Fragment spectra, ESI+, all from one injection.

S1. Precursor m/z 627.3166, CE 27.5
55.0551 71 C4H7+
83.0498 100 C5H7O+
91.0548 26 C7H7+
105.0704 26 C8H9+
115.0549 18 C9H7+
117.0702 34 C9H9+
119.0858 33 C9H11+
131.0858 18 C10H11+
133.1014 17 C10H13+
143.0854 19 C11H11+
145.0649 32 C10H9O+
145.1012 19 C11H13+
147.0805 21 C10H11O+
157.1013 35 C12H13+
159.0806 20 C11H11O+
161.0962 16 C11H13O+
169.1015 17 C13H13+
170.1087 14 C13H14+•
171.1171 46 C13H15+
173.0959 18 C12H13O+
177.0912 46 C11H13O2+
183.1167 31 C14H15+
185.1325 40 C14H17+
199.1121 21 C14H15O+
213.1275 52 C15H17O+
245.1541 18 C16H21O2+
403.1910 14 C26H27O4+
417.2090 17
435.2212 19
449.2392 15 C21H37O10+
467.2436 15 C28H35O6+
495.2381 21 C29H35O7+
527.2692 23
595.2867 17
609.3062 37 C35H45O9+ loss of H2O
627.3165 55 C35H47O10+ precursor
Best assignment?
Likely formula C35H46O10 ([M+H]+, ion C35H47O10+). (p = 0.84).

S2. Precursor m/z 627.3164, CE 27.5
55.0186 11 C3H3O+
55.0551 45 C4H7+
81.0341 11 C5H5O+
83.0499 70 C5H7O+
91.0549 22 C7H7+
93.0706 14 C7H9+
105.0704 20 C8H9+
107.0859 11 C8H11+
117.0702 19 C9H9+
119.0859 26 C9H11+
129.0699 13 C10H9+
131.0855 14 C10H11+
133.1011 15 C10H13+
135.0807 19 C9H11O+
143.0858 14 C11H11+
145.1016 14 C11H13+
147.0805 67 C10H11O+
157.1013 22 C12H13+
159.0810 13 C11H11O+
159.1166 12 C12H15+
161.0959 20 C11H13O+
163.0755 100 C10H11O2+
171.1168 34 C13H15+
173.0966 13 C12H13O+
173.1327 12 C13H17+
175.0756 13 C11H11O2+
183.1170 12 C14H15+
185.0963 11 C13H13O+
197.1334 16 C15H17+
199.1114 12 C14H15O+
213.1279 12 C15H17O+
215.1432 22 C15H19O+
371.2007 21 C26H27O2+
389.2112 35 C26H29O3+
407.2222 13 C26H31O4+
449.2328 13 C28H33O5+
Identity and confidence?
[M+H]+ of C35H46O10; a weak lead is CC=C(C)C(=O)OC1C2OCC3(C)C(OC(C)=O)CC(OC(C)=O)C(C)(C23)C2CC(O)OC3CC(c4ccoc4)C(C)=C3C12C or something close to it. (p = 0.50).
Possible structures for C35H46O10 [M+H]+ (probability): CC=C(C)C(=O)OC1C2OCC3(C)C(OC(C)=O)CC(OC(C)=O)C(C)(C23)C2CC(O)OC3CC(c4ccoc4)C(C)=C3C12C: 11%; CC=C(C)C(=O)OC1C2OCC3(C)C(OC(C)=O)CC(OC(C)=O)C(C)(C23)C2CC(O)OC3CC(c4ccco4)C(C)=C3C12C: 4%; none of these: 85%

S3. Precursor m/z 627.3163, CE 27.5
55.0188 18 C3H3O+
55.0552 26 C4H7+
79.0550 12 C6H7+
81.0342 10 C5H5O+
83.0499 35 C5H7O+
91.0549 24 C7H7+
95.0496 12 C6H7O+
105.0704 16 C8H9+
117.0703 15 C9H9+
119.0859 33 C9H11+
129.0702 19 C10H9+
131.0858 13 C10H11+
133.1015 15 C10H13+
143.0856 14 C11H11+
145.1012 16 C11H13+
147.0806 100 C10H11O+
157.1013 18 C12H13+
159.0808 14 C11H11O+
161.0963 38 C11H13O+
169.1009 12 C13H13+
171.1172 18 C13H15+
173.0963 17 C12H13O+
183.1170 15 C14H15+
185.0965 10 C13H13O+
197.1327 10 C15H17+
199.1121 12 C14H15O+
211.1119 11 C15H15O+
229.1222 18 C15H17O2+
243.1384 17 C16H19O2+
343.2060 12 C25H27O+
361.2156 14
371.2001 24
389.2112 41 C26H29O3+
407.2226 13 C26H31O4+
449.2316 20
467.2431 12 C28H35O6+
Identity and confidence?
[M+H]+ of C35H46O10; a weak lead is CC=C(C)C(=O)OC1C2OCC3(C)C(OC(C)=O)CC(OC(C)=O)C(C)(C23)C2CC(O)OC3CC(c4ccoc4)C(C)=C3C12C or something close to it. (p = 0.50).
Possible structures for C35H46O10 [M+H]+ (probability): CC=C(C)C(=O)OC1C2OCC3(C)C(OC(C)=O)CC(OC(C)=O)C(C)(C23)C2CC(O)OC3CC(c4ccoc4)C(C)=C3C12C: 11%; CC=C(C)C(=O)OC1C2OCC3(C)C(OC(C)=O)CC(OC(C)=O)C(C)(C23)C2CC(O)OC3CC(c4ccco4)C(C)=C3C12C: 4%; none of these: 85%

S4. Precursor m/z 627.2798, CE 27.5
55.0553 28 C4H7+
69.0343 33 C4H5O+
83.0498 47 C5H7O+
91.0548 52 C7H7+
105.0703 36 C8H9+
117.0701 49 C9H9+
119.0859 67 C9H11+
131.0858 29 C10H11+
133.1012 37 C10H13+
143.0858 42 C11H11+
145.0655 22 C10H9O+
145.1014 25 C11H13+
147.0806 21 C10H11O+
156.0938 26 C12H12+•
157.1015 46 C12H13+
163.0756 27 C10H11O2+
169.1016 38 C13H13+
171.1169 76 C13H15+
177.0910 24 C11H13O2+
183.1167 42 C14H15+
185.1326 55 C14H17+
189.0550 28 C11H9O3+
195.1168 25 C15H15+
199.1118 100 C14H15O+
213.1277 56 C15H17O+
231.1365 29
241.1225 23 C16H17O2+
259.1310 28
343.1696 32 C24H23O2+
357.1855 39 C25H25O2+
361.1797 23 C24H25O3+
375.1964 34 C25H27O3+
385.1796 42 C26H25O3+
403.1906 96 C26H27O4+
421.2005 52
463.2097 31
What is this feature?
Tentative composition C34H43O11+. (p = 0.82).

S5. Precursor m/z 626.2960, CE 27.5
55.0551 34 C4H7+
83.0498 44 C5H7O+
91.0548 34 C7H7+
105.0340 63 C7H5O+
105.0703 49 C8H9+
117.0705 35 C9H9+
119.0860 58 C9H11+
131.0495 39 C9H7O+
131.0856 38 C10H11+
133.0651 30 C9H9O+
133.1015 36 C10H13+
143.0858 30 C11H11+
145.0650 32 C10H9O+
145.1013 31 C11H13+
147.0806 36 C10H11O+
157.1014 65 C12H13+
159.1170 46 C12H15+
169.1012 38 C13H13+
171.1169 100 C13H15+
183.1172 73 C14H15+
185.1331 67 C14H17+
213.1276 72 C15H17O+
245.1539 34 C16H21O2+
273.1471 33
291.1598 33 C17H23O4+
373.1794 35
391.1906 30 C25H27O4+
419.1850 33
421.2005 38
433.2012 40 C27H29O5+
437.1962 31 C26H29O6+
451.2126 55 C27H31O6+
469.2216 58
577.2450 37 C33H37O9+ loss of CH7NO
591.2597 38 C34H39O9+ loss of H2O + NH3
598.3047 30 C33H44NO9+ loss of CO
Annotation?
Tentative composition C34H44NO10+. (p = 0.70).

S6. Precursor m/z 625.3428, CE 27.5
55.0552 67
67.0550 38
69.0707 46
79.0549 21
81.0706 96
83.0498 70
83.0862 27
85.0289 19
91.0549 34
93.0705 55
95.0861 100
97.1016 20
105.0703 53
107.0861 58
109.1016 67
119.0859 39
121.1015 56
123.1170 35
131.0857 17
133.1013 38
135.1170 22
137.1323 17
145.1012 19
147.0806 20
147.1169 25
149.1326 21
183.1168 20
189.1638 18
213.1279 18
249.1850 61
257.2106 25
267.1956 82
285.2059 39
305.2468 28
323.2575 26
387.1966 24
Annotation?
Formula candidates: C29H53O14+ (score 0.84, explains 82%). If right, neutral C29H52O14, [M+H]+. If C29H53O14+: assigned ions: 285.2059 C16H29O4+, 267.1956 C16H27O3+, 249.1850 C16H25O2+, 213.1279 C15H17O+, 189.1638 C14H21+, 183.1168 C14H15+, 149.1326 C11H17+, 147.1169 C11H15+, 147.0806 C10H11O+, 145.1012 C11H13+, 137.1323 C10H17+, 135.1170 C10H15+, 133.1013 C10H13+, 131.0857 C10H11+, 123.1170 C9H15+, 121.1015 C9H13+, 119.0859 C9H11+, 109.1016 C8H13+, 107.0861 C8H11+, 105.0703 C8H9+, 97.1016 C7H13+, 95.0861 C7H11+, 93.0705 C7H9+, 91.0549 C7H7+, 85.0289 C4H5O2+, 83.0862 C6H11+, 83.0498 C5H7O+, 81.0706 C6H9+, 79.0549 C6H7+, 69.0707 C5H9+, 67.0550 C5H7+, 55.0552 C4H7+.

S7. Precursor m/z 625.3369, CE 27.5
55.0551 68 C4H7+
67.0552 22 C5H7+
79.0550 26 C6H7+
81.0706 24 C6H9+
83.0499 100 C5H7O+
91.0549 59 C7H7+
93.0705 26 C7H9+
105.0704 34 C8H9+
117.0702 31 C9H9+
119.0858 42 C9H11+
129.0700 30 C10H9+
131.0493 25 C9H7O+
131.0858 51 C10H11+
133.1014 30 C10H13+
143.0855 26 C11H11+
145.0650 22 C10H9O+
145.1016 27 C11H13+
147.0805 76 C10H11O+
157.1014 44 C12H13+
159.0806 83 C11H11O+
161.0963 44 C11H13O+
163.0753 31 C10H11O2+
171.1170 47 C13H15+
173.0964 31 C12H13O+
183.1172 25 C14H15+
185.0967 22 C13H13O+
185.1326 29 C14H17+
199.1119 22 C14H15O+
213.1275 27 C15H17O+
231.1379 27 C15H19O2+
259.1326 28 C16H19O3+
387.1956 33 C26H27O3+
405.2065 53 C26H29O4+
423.2169 39 C26H31O5+
445.2954 46 C27H41O5+
477.2251 59
Annotation?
Tentative composition C36H49O9+. (p = 0.63).

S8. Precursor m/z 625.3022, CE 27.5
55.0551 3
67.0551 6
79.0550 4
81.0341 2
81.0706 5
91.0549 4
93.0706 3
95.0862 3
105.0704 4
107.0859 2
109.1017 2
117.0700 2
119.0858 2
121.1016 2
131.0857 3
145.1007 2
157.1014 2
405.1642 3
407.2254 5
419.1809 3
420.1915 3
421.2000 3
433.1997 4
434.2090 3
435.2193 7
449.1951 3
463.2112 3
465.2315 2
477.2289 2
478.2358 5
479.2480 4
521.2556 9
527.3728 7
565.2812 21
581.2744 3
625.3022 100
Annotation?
Precursor loses C2H4O2 to 565.2812. By mass alone: 157.1014 C12H13+, 131.0857 C10H11+, 121.1016 C9H13+, 119.0858 C9H11+, 117.0700 C9H9+, 109.1017 C8H13+, 107.0859 C8H11+, 105.0704 C8H9+, 95.0862 C7H11+, 93.0706 C7H9+, 91.0549 C7H7+, 81.0706 C6H9+, 81.0341 C5H5O+. Often a marker: 91.0549 (benzyl or tropylium); isomers are possible.

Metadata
Source given for the study: Melia azedarach
MS platform: Q Exactive
Study: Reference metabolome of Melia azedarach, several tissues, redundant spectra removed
